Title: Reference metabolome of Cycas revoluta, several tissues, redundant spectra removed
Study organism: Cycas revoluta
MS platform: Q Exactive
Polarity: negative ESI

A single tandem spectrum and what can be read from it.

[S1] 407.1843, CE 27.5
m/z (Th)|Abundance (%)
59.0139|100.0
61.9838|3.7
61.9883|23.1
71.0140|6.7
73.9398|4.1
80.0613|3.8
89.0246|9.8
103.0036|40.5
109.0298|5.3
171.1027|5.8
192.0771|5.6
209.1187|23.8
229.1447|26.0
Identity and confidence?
By mass alone: 103.0036 C3H3O4-, 89.0246 C3H5O3-, 59.0139 C2H3O2-.
